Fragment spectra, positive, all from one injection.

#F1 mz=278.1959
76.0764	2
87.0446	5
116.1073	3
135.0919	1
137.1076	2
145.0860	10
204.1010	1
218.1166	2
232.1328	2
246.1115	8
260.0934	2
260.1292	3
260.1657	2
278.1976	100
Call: Ion formula probably C13H28NO5+. The call may need more than this one scan. Retention 4.4 min.

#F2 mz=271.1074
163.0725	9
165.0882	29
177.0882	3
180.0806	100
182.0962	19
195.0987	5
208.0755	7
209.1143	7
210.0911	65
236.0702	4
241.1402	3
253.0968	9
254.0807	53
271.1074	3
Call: [M+H]+ of C15H14N2O3, probably 10,11-Dihydro-10,11-dihydroxycarbamazepine, NC(=O)N1c2ccccc2C(O)C(O)c2ccccc21. Class: Benzazepines. (p = 0.79). Retention 4.7 min.
Fragment ions: m/z 180.0806 C13H10N+ loss of C2H5NO3 | m/z 182.0962 C13H12N+ loss of C2H3NO3 | m/z 208.0755 C14H10NO+ loss of CH5NO2 | m/z 210.0911 C14H12NO+ loss of CH3NO2 | m/z 253.0968 C15H13N2O2+ loss of H2O | m/z 254.0807 C15H12NO3+ loss of NH3 | m/z 271.1074 precursor
Ranked candidates for C15H14N2O3 [M+H]+: 10,11-Dihydro-10,11-dihydroxycarbamazepine, NC(=O)N1c2ccccc2C(O)C(O)c2ccccc21, p=79% | NC(=O)N1C2=CC(O)C(O)C=C2C=Cc2ccccc21, p=6% | other, p=15%

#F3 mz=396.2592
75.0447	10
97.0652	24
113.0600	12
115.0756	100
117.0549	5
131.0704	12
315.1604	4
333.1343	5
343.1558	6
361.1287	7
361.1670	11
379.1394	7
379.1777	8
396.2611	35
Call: Ion C18H38NO8+, likely [M+NH4]+ of C18H34O8; structure open. (p = 0.84). Retention 5.1 min.
Fragment ions: m/z 75.0447 C3H7O2+ | m/z 97.0652 C6H9O+ | m/z 113.0600 C6H9O2+ | m/z 115.0756 C6H11O2+ | m/z 117.0549 C5H9O3+ | m/z 131.0704 C6H11O3+ | m/z 396.2611 precursor

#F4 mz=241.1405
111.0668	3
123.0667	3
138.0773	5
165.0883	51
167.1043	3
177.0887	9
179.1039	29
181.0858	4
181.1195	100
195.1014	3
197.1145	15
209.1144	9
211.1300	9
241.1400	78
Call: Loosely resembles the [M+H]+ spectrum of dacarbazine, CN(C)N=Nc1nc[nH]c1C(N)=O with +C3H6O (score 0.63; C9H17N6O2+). Candidate ion formulas, none certain: C9H17N6O2+, score 0.83. Top candidate: [M+H]+ of C9H16N6O2. Under C9H17N6O2+: peaks explained: 211.1300 C8H15N6O+, 209.1144 C8H13N6O+, 197.1145 C7H13N6O+, 181.1195 C7H13N6+, 179.1039 C7H11N6+, 177.0887 C7H9N6+, 165.0883 C6H9N6+, 138.0773 C5H8N5+. Mass differences fit C2H4O2 to 181.1195. Retention 4.3 min.

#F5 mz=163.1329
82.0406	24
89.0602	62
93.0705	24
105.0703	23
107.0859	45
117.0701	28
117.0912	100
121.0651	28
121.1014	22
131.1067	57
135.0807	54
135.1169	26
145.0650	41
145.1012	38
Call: Ion C8H19O3+, likely [M+H]+ of C8H18O3; structure open. Retention 4.6 min.

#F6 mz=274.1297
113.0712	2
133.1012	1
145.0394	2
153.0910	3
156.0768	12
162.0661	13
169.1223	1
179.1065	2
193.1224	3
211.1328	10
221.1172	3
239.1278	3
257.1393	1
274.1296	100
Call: Small ions: 169.1223 C10H17O2+, 162.0661 C8H8N3O+, 156.0768 C6H10N3O2+, 145.0394 C8H5N2O+, 133.1012 C10H13+, 113.0712 C5H9N2O+. Retention 4.6 min.

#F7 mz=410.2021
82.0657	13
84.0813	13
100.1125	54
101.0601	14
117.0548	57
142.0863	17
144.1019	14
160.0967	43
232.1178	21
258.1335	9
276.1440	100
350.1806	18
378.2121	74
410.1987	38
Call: Candidate ion formulas, none certain: C17H32NO10+, score 0.89. Under C17H32NO10+: fragments: 350.1806 C15H28NO8+, 276.1440 C12H22NO6+, 258.1335 C12H20NO5+, 232.1178 C10H18NO5+, 160.0967 C7H14NO3+, 117.0548 C5H9O3+, 101.0601 C5H9O2+. Retention 4.0 min.

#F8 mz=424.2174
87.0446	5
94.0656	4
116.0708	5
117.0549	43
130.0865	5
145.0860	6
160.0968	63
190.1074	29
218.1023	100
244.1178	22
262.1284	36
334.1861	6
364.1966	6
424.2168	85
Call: Ion formula probably C18H34NO10+. (p = 0.51). Retention 4.8 min.
Fragment ions: m/z 87.0446 C4H7O2+ | m/z 94.0656 C6H8N+ | m/z 116.0708 C5H10NO2+ | m/z 117.0549 C5H9O3+ | m/z 130.0865 C6H12NO2+ | m/z 145.0860 C7H13O3+ | m/z 160.0968 C7H14NO3+ | m/z 190.1074 C8H16NO4+ | m/z 218.1023 C9H16NO5+ | m/z 244.1178 C11H18NO5+ | m/z 262.1284 C11H20NO6+ | m/z 334.1861 C15H28NO7+ loss of C3H6O3 | m/z 364.1966 C16H30NO8+ loss of C2H4O2 | m/z 424.2168 precursor

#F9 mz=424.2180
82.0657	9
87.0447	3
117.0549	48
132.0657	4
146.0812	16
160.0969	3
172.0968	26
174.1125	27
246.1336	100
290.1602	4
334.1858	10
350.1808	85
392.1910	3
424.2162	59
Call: Ion formula probably C18H34NO10+. (p = 0.51). Retention 4.2 min.
Fragment ions: m/z 82.0657 C5H8N+ | m/z 117.0549 C5H9O3+ | m/z 146.0812 C6H12NO3+ | m/z 172.0968 C8H14NO3+ | m/z 174.1125 C8H16NO3+ | m/z 246.1336 C11H20NO5+ | m/z 334.1858 C15H28NO7+ loss of C3H6O3 | m/z 350.1808 C15H28NO8+ loss of C3H6O2 | m/z 424.2162 precursor

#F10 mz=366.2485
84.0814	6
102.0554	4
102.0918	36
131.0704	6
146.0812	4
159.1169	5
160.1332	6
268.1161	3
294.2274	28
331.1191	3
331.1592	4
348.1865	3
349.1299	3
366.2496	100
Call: Ion formula probably C17H36NO7+. (p = 0.67). Retention 4.3 min.
Fragment ions: m/z 84.0814 C5H10N+ | m/z 102.0554 C4H8NO2+ | m/z 102.0918 C5H12NO+ | m/z 131.0704 C6H11O3+ | m/z 146.0812 C6H12NO3+ | m/z 159.1169 C12H15+ | m/z 160.1332 C8H18NO2+ | m/z 294.2274 C14H32NO5+ loss of C3H4O2 | m/z 366.2496 precursor

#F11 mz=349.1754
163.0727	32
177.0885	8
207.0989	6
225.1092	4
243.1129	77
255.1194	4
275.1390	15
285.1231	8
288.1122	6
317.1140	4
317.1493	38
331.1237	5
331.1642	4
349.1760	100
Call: Ion C18H25N2O5+, likely [M+H]+ of C18H24N2O5; structure open. (p = 0.80). Retention 4.1 min.
Fragment ions: m/z 207.0989 C7H15N2O5+ | m/z 243.1129 C14H15N2O2+ | m/z 275.1390 C15H19N2O3+ loss of C3H6O2 | m/z 285.1231 C16H17N2O3+ loss of C2H8O2 | m/z 317.1493 C17H21N2O4+ loss of CH4O | m/z 349.1760 precursor

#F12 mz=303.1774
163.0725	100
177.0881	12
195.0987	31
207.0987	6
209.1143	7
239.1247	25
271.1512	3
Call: Ion formula probably C11H23N6O4+. (p = 0.69). Retention 4.2 min.
Fragment ions: m/z 177.0881 C6H13N2O4+ | m/z 207.0987 C8H11N6O+ loss of C3H12O3 | m/z 209.1143 C8H13N6O+ loss of C3H10O3 | m/z 239.1247 C9H15N6O2+ loss of C2H8O2

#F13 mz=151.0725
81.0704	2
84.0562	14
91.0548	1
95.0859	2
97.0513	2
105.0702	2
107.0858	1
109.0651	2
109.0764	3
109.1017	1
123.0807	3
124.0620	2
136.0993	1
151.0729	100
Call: Ion formula probably C5H7N6+. May be an in-source fragment. (p = 0.86). Retention 4.4 min.
Fragment ions: m/z 84.0562 C3H6N3+ loss of C2HN3 | m/z 151.0729 precursor

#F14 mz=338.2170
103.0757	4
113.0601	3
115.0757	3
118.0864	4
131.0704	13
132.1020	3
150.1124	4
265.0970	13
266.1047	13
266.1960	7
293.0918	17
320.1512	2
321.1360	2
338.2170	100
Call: The ion is C15H32NO7+. This scan alone may not settle the call. Retention 4.1 min.

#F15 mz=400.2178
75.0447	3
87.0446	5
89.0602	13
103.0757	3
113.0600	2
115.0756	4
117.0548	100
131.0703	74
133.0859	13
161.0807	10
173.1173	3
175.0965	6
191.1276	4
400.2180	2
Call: Ion C16H34NO10+, likely [M+NH4]+ of C16H30O10; structure open. (p = 0.72). Retention 5.0 min.
Fragment ions: m/z 87.0446 C4H7O2+ | m/z 89.0602 C4H9O2+ | m/z 115.0756 C6H11O2+ | m/z 117.0548 C5H9O3+ | m/z 131.0703 C6H11O3+ | m/z 133.0859 C6H13O3+ | m/z 161.0807 C7H13O4+ | m/z 175.0965 C8H15O4+ | m/z 400.2180 precursor
Ranked candidates for C16H30O10 [M+NH4]+: COC(=O)COCCOCCOCCOCCOCCOCC(=O)OC, p=30% | O=C(O)CCOCCOCCOCCOCCOCCOCCC(=O)O, p=26% | other, p=44%

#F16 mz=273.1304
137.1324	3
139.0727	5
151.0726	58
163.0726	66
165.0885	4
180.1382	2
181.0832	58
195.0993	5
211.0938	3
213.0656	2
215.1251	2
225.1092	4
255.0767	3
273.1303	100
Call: Ion C11H22NaO6+, likely [M+Na]+ of C11H22O6; structure open. This ion alone may not settle the call. (p = 0.70). Retention 4.0 min.
Fragment ions: m/z 137.1324 C10H17+ | m/z 139.0727 C6H12NaO2+ | m/z 151.0726 C7H12NaO2+ | m/z 165.0885 C8H14NaO2+ | m/z 181.0832 C8H14NaO3+ loss of C3H8O3 | m/z 195.0993 C9H16NaO3+ loss of C2H6O3 | m/z 211.0938 C9H16NaO4+ loss of C2H6O2 | m/z 225.1092 C10H18NaO4+ loss of CH4O2 | m/z 273.1303 precursor

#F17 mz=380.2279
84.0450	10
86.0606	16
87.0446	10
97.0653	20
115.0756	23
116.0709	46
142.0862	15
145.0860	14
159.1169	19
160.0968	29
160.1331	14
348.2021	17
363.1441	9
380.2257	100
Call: Candidate ion formulas, none certain: C17H34NO8+, score 0.83. Under C17H34NO8+: fragments: 348.2021 C16H30NO7+, 160.1331 C8H18NO2+, 160.0968 C7H14NO3+, 159.1169 C12H15+, 145.0860 C7H13O3+, 115.0756 C6H11O2+, 97.0653 C6H9O+, 87.0446 C4H7O2+. Mass differences fit CH4O to 348.2021. Retention 4.7 min.

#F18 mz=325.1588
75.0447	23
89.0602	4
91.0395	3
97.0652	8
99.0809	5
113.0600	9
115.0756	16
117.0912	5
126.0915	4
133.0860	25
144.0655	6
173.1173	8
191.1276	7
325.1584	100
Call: [M+Na]+ of C11H22N6O4; a weak lead is COCN(COC)c1nc(N)nc(N(COC)COC)n1 or something close to it. This ion alone may not settle the call. (p = 0.57). Retention 4.4 min.
Fragment ions: m/z 75.0447 C3H7O2+ | m/z 89.0602 C4H9O2+ | m/z 91.0395 C3H7O3+ | m/z 97.0652 C6H9O+ | m/z 99.0809 C6H11O+ | m/z 113.0600 C6H9O2+ | m/z 115.0756 C6H11O2+ | m/z 117.0912 C6H13O2+ | m/z 126.0915 C7H12NO+ | m/z 133.0860 C6H13O3+ | m/z 144.0655 C6H10NO3+ | m/z 325.1584 precursor

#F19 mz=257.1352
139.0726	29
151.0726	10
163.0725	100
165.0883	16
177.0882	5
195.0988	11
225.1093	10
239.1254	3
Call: Unassigned. Retention 4.8 min.

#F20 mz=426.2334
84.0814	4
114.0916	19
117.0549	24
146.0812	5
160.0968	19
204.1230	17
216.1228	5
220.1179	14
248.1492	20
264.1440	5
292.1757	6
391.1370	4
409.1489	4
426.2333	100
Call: Ion formula probably C18H36NO10+. This scan alone may not settle the call. (p = 0.74). Retention 4.0 min.
Fragment ions: m/z 84.0814 C5H10N+ | m/z 114.0916 C6H12NO+ | m/z 117.0549 C5H9O3+ | m/z 146.0812 C6H12NO3+ | m/z 160.0968 C7H14NO3+ | m/z 204.1230 C9H18NO4+ | m/z 216.1228 C10H18NO4+ | m/z 220.1179 C9H18NO5+ | m/z 248.1492 C11H22NO5+ | m/z 264.1440 C11H22NO6+ | m/z 292.1757 C13H26NO6+ | m/z 426.2333 precursor

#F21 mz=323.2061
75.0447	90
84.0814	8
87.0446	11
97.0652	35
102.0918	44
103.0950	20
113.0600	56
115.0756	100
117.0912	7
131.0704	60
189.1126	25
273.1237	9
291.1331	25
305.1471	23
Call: Ion C15H31O7+, likely [M+H]+ of C15H30O7; structure open. (p = 0.83). Retention 4.2 min.
Fragment ions: m/z 75.0447 C3H7O2+ | m/z 87.0446 C4H7O2+ | m/z 97.0652 C6H9O+ | m/z 113.0600 C6H9O2+ | m/z 115.0756 C6H11O2+ | m/z 117.0912 C6H13O2+ | m/z 131.0704 C6H11O3+ | m/z 189.1126 C9H17O4+

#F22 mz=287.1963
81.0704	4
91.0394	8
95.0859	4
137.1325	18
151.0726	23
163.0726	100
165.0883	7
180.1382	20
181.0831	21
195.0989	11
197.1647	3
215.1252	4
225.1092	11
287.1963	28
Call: Small ions: 137.1325 C10H17+, 91.0394 C3H7O3+. Retention 4.6 min.

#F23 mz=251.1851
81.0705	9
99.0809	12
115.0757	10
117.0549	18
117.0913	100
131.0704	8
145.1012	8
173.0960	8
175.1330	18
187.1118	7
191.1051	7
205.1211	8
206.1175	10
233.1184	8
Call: Candidate ion formulas, none certain: C12H27O5+, score 0.63. Top candidate: [M+H]+ of C12H26O5. Under C12H27O5+: peaks explained: 175.1330 C9H19O3+, 131.0704 C6H11O3+, 117.0913 C6H13O2+, 117.0549 C5H9O3+, 115.0757 C6H11O2+, 99.0809 C6H11O+, 81.0705 C6H9+. Retention 4.4 min.

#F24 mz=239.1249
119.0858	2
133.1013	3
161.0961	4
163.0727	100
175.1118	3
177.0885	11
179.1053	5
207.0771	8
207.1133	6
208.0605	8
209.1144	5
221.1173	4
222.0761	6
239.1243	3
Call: Ion formula probably C11H20NaO4+. The call may need more than this one scan. (p = 0.68). Retention 4.2 min.
Fragment ions: m/z 161.0961 C11H13O+ loss of H7NaO3 | m/z 163.0727 C8H12NaO2+ loss of C3H8O2 | m/z 177.0885 C9H14NaO2+ loss of C2H6O2 | m/z 179.1053 C9H16NaO2+ loss of C2H4O2 | m/z 209.1144 C10H18NaO3+ loss of CH2O | m/z 239.1243 precursor

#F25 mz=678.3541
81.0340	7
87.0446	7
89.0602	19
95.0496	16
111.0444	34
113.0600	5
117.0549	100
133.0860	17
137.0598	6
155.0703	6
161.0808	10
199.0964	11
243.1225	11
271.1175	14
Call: Candidate ion formulas, none certain: C28H56NO17+, score 0.68. Top candidate: [M+NH4]+ of C28H52O17. Under C28H56NO17+: peaks explained: 271.1175 C13H19O6+, 243.1225 C12H19O5+, 199.0964 C10H15O4+, 161.0808 C7H13O4+, 155.0703 C8H11O3+, 137.0598 C8H9O2+, 133.0860 C6H13O3+, 117.0549 C5H9O3+, 113.0600 C6H9O2+, 111.0444 C6H7O2+, 95.0496 C6H7O+, 89.0602 C4H9O2+, 87.0446 C4H7O2+, 81.0340 C5H5O+. Retention 5.1 min.

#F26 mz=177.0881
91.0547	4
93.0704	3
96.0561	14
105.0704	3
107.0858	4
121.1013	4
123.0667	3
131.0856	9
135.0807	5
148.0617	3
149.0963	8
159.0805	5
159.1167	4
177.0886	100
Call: Small ions: 148.0617 C6H6N5+, 135.0807 C9H11O+, 123.0667 C5H7N4+, 121.1013 C9H13+, 107.0858 C8H11+, 96.0561 C4H6N3+, 93.0704 C7H9+. Retention 4.8 min.

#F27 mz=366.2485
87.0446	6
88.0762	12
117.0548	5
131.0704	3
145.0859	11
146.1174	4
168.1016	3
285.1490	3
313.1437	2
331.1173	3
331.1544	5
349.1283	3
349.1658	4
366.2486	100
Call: Ion formula probably C17H36NO7+. The call may need more than this one scan. (p = 0.59). Retention 5.0 min.
Fragment ions: m/z 87.0446 C4H7O2+ | m/z 117.0548 C5H9O3+ | m/z 131.0704 C6H11O3+ | m/z 145.0859 C7H13O3+ | m/z 168.1016 C9H14NO2+ | m/z 366.2486 precursor

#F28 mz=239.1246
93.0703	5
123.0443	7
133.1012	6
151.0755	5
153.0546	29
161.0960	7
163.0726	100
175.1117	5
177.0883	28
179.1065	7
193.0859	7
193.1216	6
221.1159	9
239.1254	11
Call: Ion formula probably C11H20NaO4+. The call may need more than this one scan. (p = 0.59). Retention 4.9 min.
Fragment ions: m/z 93.0703 C7H9+ | m/z 123.0443 C7H7O2+ | m/z 133.1012 C10H13+ | m/z 151.0755 C9H11O2+ loss of C2H9NaO2 | m/z 161.0960 C11H13O+ loss of H7NaO3 | m/z 163.0726 C8H12NaO2+ loss of C3H8O2 | m/z 177.0883 C9H14NaO2+ loss of C2H6O2 | m/z 179.1065 C11H15O2+ loss of H5NaO2 | m/z 221.1159 C11H18NaO3+ loss of H2O | m/z 239.1254 precursor

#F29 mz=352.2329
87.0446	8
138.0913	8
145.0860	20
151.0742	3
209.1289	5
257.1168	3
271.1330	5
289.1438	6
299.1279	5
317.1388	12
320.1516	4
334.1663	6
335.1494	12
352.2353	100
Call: Ion formula probably C16H34NO7+. This ion alone may not settle the call. Retention 5.1 min.

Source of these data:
Source given for the study: environmental samples
Acquired on: Q Exactive
Preparation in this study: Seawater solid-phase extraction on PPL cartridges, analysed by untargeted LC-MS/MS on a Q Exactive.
Extract: PPL solid-phase extraction
Material: coastal sea water DOM
Title: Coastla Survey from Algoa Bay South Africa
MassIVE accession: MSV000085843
